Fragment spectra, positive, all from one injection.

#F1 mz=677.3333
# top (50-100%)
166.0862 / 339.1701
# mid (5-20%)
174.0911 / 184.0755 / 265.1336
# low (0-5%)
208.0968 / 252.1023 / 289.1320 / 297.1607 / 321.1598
Tentatively Perivine, CC=C1CNC2Cc3c([nH]c4ccccc34)C(=O)CC1C2C(=O)OC or a related isomer (C20H22N2O3, [2M+H]+). Another ion of the same compound would help confirm this. Eluted at 1.4 min.
Assigned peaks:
339.1701 C20H23N2O3+
265.1336 C17H17N2O+
208.0968 C11H14NO3+
184.0755 C12H10NO+
174.0911 C11H12NO+
166.0862 C9H12NO2+

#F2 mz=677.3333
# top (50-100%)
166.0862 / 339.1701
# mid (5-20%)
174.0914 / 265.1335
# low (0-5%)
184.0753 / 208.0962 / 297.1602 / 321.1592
Tentatively Perivine, CC=C1CNC2Cc3c([nH]c4ccccc34)C(=O)CC1C2C(=O)OC or a related isomer (C20H22N2O3, [2M+H]+). Another ion of the same compound would help confirm this. Eluted at 1.4 min.
Assigned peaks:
339.1701 C20H23N2O3+
265.1335 C17H17N2O+
208.0962 C11H14NO3+
184.0753 C12H10NO+
174.0914 C11H12NO+
166.0862 C9H12NO2+

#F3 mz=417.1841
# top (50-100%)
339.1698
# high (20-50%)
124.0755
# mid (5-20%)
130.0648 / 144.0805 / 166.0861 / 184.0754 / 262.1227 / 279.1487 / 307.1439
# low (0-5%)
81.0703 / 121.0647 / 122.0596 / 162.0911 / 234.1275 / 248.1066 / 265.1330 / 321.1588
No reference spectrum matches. Candidate ion formulas, none certain: C22H29N2O4S+ 0.18. Eluted at 1.5 min.

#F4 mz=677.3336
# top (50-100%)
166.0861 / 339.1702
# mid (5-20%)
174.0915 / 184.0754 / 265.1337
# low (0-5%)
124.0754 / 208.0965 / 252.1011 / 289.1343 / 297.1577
Tentatively Perivine, CC=C1CNC2Cc3c([nH]c4ccccc34)C(=O)CC1C2C(=O)OC or a related isomer (C20H22N2O3, [2M+H]+). Another ion of the same compound would help confirm this. Eluted at 1.5 min.
Assigned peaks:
339.1702 C20H23N2O3+
265.1337 C17H17N2O+
252.1011 C16H14NO2+
184.0754 C12H10NO+
174.0915 C11H12NO+
166.0861 C9H12NO2+

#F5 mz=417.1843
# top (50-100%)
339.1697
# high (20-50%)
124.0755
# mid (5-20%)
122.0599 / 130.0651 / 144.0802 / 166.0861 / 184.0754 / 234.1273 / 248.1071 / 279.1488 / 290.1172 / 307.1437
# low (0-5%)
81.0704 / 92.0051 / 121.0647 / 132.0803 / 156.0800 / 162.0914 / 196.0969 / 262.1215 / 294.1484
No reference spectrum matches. Candidate ion formulas, none certain: C22H29N2O4S+ 0.22. Eluted at 1.5 min.

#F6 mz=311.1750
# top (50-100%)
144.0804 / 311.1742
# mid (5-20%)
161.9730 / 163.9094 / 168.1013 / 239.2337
Tentative composition C19H23N2O2+. Eluted at 1.5 min.
Assigned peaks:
311.1742 C19H23N2O2+ precursor
168.1013 C9H14NO2+ (C10H9N lost)
144.0804 C10H10N+ (C9H13NO2 lost)
Structure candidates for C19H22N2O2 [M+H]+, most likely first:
CC=C1CN2CCc3c([nH]c4ccccc34)C2CC1C(=O)OC: 0.26
CC1OC(=O)CC2CC3c4[nH]c5ccccc5c4CCN3CC21: 0.05
CC=C1CC(C(=O)OC)C2c3[nH]c4ccccc4c3CCN2C1: 0.05
not listed: 0.64

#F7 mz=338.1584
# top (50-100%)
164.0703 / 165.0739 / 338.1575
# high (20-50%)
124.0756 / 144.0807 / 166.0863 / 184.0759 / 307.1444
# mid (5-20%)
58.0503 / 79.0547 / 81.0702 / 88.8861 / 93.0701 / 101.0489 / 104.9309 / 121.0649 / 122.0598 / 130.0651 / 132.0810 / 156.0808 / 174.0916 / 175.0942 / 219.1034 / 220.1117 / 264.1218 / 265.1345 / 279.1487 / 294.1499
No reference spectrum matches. No formula scored well. Low-mass fragments fit 132.0810 C9H10N+, 93.0701 C7H9+, 81.0702 C6H9+, 79.0547 C6H7+. Eluted at 1.4 min.

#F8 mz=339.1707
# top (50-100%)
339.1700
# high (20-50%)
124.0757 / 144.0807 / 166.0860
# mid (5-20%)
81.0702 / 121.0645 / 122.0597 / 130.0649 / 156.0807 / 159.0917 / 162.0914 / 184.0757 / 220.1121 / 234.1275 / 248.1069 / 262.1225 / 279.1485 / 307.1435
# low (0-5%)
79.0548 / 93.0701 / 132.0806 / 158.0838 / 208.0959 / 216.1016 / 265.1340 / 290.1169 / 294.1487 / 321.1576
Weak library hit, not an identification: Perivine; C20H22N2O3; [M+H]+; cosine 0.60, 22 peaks. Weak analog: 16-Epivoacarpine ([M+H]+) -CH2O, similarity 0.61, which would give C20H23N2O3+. Candidate ion formulas, none certain: C20H23N2O3+ 0.82. The first would be C20H22N2O3 as [M+H]+. Under C20H23N2O3+: fragment formulas: 321.1576 C20H21N2O2+, 307.1435 C19H19N2O2+, 294.1487 C19H20NO2+, 290.1169 C19H16NO2+, 279.1485 C18H19N2O+, 265.1340 C17H17N2O+, 262.1225 C18H16NO+, 248.1069 C17H14NO+, 234.1275 C17H16N+, 220.1121 C16H14N+, 216.1016 C13H14NO2+, 208.0959 C11H14NO3+, 184.0757 C12H10NO+, 166.0860 C9H12NO2+, 162.0914 C10H12NO+, 159.0917 C10H11N2+, 156.0807 C11H10N+, 144.0807 C10H10N+, 132.0806 C9H10N+, 130.0649 C9H8N+, 124.0757 C7H10NO+, 122.0597 C7H8NO+, 121.0645 C8H9O+, 93.0701 C7H9+, 81.0702 C6H9+, 79.0548 C6H7+. Neutral losses: CH4O to 307.1435, C2H4O2 to 279.1485, C3H9NO2 to 248.1069. Eluted at 1.6 min.

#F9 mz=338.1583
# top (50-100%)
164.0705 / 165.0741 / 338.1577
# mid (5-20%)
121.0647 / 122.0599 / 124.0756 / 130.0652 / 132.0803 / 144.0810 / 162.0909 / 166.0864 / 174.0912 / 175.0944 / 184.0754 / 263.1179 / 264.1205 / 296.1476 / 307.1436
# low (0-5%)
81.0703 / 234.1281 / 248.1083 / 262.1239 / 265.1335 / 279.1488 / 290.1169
Likely formula C20H20N2O3 ([M+H]+, ion C20H21N2O3+). What was isolated is the M+1 isotope of that ion. Eluted at 1.4 min.

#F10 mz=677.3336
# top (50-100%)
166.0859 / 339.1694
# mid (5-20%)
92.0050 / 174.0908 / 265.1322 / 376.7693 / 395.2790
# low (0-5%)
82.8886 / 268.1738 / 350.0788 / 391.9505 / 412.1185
Tentatively Perivine, CC=C1CNC2Cc3c([nH]c4ccccc34)C(=O)CC1C2C(=O)OC or a related isomer (C20H22N2O3, [2M+H]+). Another ion of the same compound would help confirm this. Eluted at 1.6 min.
Assigned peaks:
412.1185 C25H18NO5+
174.0908 C11H12NO+
166.0859 C9H12NO2+

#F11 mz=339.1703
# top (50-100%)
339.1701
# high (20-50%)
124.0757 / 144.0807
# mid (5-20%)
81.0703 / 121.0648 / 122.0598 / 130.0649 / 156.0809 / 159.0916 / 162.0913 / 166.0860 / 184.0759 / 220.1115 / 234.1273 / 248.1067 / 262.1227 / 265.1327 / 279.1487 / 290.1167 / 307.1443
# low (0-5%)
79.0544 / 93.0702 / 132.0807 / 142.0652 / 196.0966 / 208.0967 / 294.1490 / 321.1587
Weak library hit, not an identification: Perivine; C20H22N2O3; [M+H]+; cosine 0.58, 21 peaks. Candidate ion formulas, none certain: C20H23N2O3+ 0.82. The first would be C20H22N2O3 as [M+H]+. Under C20H23N2O3+: peaks explained: 321.1587 C20H21N2O2+, 307.1443 C19H19N2O2+, 294.1490 C19H20NO2+, 290.1167 C19H16NO2+, 279.1487 C18H19N2O+, 265.1327 C17H17N2O+, 262.1227 C18H16NO+, 248.1067 C17H14NO+, 234.1273 C17H16N+, 220.1115 C16H14N+, 208.0967 C11H14NO3+, 196.0966 C10H14NO3+, 184.0759 C12H10NO+, 166.0860 C9H12NO2+, 162.0913 C10H12NO+, 159.0916 C10H11N2+, 156.0809 C11H10N+, 144.0807 C10H10N+, 142.0652 C10H8N+, 132.0807 C9H10N+, 130.0649 C9H8N+, 124.0757 C7H10NO+, 122.0598 C7H8NO+, 121.0648 C8H9O+, 93.0702 C7H9+, 81.0703 C6H9+, 79.0544 C6H7+. Neutral losses: CH4O to 307.1443, C2H4O2 to 279.1487, C3H9NO2 to 248.1067. Eluted at 1.4 min.

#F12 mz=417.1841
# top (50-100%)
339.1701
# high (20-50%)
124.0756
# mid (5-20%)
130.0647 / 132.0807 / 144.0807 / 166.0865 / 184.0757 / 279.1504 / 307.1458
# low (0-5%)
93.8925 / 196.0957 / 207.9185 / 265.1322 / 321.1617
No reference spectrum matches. Candidate ion formulas, none certain: C22H29N2O4S+ 0.25. Eluted at 1.5 min.

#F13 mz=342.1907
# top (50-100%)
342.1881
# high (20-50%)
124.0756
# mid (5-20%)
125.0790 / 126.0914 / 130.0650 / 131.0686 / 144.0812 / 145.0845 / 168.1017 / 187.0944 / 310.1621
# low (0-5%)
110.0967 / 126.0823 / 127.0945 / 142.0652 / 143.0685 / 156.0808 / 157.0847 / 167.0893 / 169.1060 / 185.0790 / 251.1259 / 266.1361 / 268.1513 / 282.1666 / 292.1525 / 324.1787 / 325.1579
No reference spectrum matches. No formula scored well. Neutral losses: H2O to 324.1787, CH4O to 310.1621. Low-mass fragments fit 144.0812 C10H10N+, 110.0967 C7H12N+. Eluted at 1.4 min.

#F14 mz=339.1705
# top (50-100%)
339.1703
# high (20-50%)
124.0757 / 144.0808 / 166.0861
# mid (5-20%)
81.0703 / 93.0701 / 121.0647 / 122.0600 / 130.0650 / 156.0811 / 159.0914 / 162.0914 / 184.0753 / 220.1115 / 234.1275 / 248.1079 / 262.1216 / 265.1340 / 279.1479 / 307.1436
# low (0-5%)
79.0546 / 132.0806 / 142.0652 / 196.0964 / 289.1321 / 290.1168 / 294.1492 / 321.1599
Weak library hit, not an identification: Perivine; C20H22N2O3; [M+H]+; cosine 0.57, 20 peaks. Candidate ion formulas, none certain: C20H23N2O3+ 0.81. The first would be C20H22N2O3 as [M+H]+. Under C20H23N2O3+: peaks explained: 321.1599 C20H21N2O2+, 307.1436 C19H19N2O2+, 294.1492 C19H20NO2+, 290.1168 C19H16NO2+, 289.1321 C19H17N2O+, 279.1479 C18H19N2O+, 265.1340 C17H17N2O+, 262.1216 C18H16NO+, 248.1079 C17H14NO+, 234.1275 C17H16N+, 220.1115 C16H14N+, 196.0964 C10H14NO3+, 184.0753 C12H10NO+, 166.0861 C9H12NO2+, 162.0914 C10H12NO+, 159.0914 C10H11N2+, 156.0811 C11H10N+, 144.0808 C10H10N+, 142.0652 C10H8N+, 132.0806 C9H10N+, 130.0650 C9H8N+, 124.0757 C7H10NO+, 122.0600 C7H8NO+, 121.0647 C8H9O+, 93.0701 C7H9+, 81.0703 C6H9+, 79.0546 C6H7+. Neutral losses: CH4O to 307.1436, C2H4O2 to 279.1479, C3H9NO2 to 248.1079. Eluted at 1.5 min.

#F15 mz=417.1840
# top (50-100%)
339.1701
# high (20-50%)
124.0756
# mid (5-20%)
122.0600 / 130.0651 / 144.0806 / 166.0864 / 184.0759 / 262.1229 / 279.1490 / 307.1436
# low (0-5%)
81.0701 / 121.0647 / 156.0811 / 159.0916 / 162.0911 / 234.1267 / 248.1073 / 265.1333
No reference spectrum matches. Candidate ion formulas, none certain: C22H29N2O4S+ 0.12. Eluted at 1.4 min.

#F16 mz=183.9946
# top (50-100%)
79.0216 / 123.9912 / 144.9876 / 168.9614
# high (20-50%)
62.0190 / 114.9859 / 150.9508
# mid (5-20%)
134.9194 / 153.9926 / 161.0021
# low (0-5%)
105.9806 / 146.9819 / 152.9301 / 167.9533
Reads as inorganic or metal-containing ion. Eluted at 1.5 min.

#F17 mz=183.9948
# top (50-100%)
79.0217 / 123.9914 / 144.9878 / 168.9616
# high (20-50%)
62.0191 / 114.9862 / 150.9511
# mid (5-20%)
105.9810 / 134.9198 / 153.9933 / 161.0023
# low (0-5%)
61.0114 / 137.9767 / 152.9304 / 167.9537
Reads as inorganic or metal-containing ion. Eluted at 1.4 min.

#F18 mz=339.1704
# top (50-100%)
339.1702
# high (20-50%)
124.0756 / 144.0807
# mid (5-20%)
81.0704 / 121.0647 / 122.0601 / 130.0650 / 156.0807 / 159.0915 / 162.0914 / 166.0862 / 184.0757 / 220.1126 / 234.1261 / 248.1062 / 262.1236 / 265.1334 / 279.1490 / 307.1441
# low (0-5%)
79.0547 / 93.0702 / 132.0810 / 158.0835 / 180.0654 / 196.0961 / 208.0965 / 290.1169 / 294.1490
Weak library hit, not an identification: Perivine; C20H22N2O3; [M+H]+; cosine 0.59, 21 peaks. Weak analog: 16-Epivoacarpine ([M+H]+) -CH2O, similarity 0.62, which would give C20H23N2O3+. Candidate ion formulas, none certain: C20H23N2O3+ 0.81. The first would be C20H22N2O3 as [M+H]+. Under C20H23N2O3+: assigned ions: 307.1441 C19H19N2O2+, 294.1490 C19H20NO2+, 290.1169 C19H16NO2+, 279.1490 C18H19N2O+, 265.1334 C17H17N2O+, 262.1236 C18H16NO+, 248.1062 C17H14NO+, 234.1261 C17H16N+, 220.1126 C16H14N+, 208.0965 C11H14NO3+, 196.0961 C10H14NO3+, 184.0757 C12H10NO+, 180.0654 C9H10NO3+, 166.0862 C9H12NO2+, 162.0914 C10H12NO+, 159.0915 C10H11N2+, 156.0807 C11H10N+, 144.0807 C10H10N+, 132.0810 C9H10N+, 130.0650 C9H8N+, 124.0756 C7H10NO+, 122.0601 C7H8NO+, 121.0647 C8H9O+, 93.0702 C7H9+, 81.0704 C6H9+, 79.0547 C6H7+. Neutral losses: CH4O to 307.1441, CH3NO to 294.1490, C2H4O2 to 279.1490, C3H9NO2 to 248.1062. Eluted at 1.4 min.

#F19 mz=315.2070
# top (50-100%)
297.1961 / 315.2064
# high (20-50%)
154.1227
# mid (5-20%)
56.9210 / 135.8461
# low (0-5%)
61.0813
Likely formula C19H26N2O2 ([M+H]+, ion C19H27N2O2+). Eluted at 1.5 min.
Assigned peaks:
315.2064 C19H27N2O2+ precursor
297.1961 C19H25N2O+ (H2O lost)
154.1227 C9H16NO+ (C10H11NO lost)
Structure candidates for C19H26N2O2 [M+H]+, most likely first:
Rhazidigenine Nb-oxide, CCC12CCC[N+]([O-])(CCC3(O)C(=Nc4ccccc43)CC1)C2: 0.18
not listed: 0.82

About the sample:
MS platform: LTQ Orbitrap
Preparation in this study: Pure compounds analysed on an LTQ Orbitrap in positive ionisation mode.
This injection: material: pure plant-derived natural compound; method: LTQ Orbitrap, positive mode; run type: standard
Study: MSMS-Chooser-[PF021361-STds]
Repository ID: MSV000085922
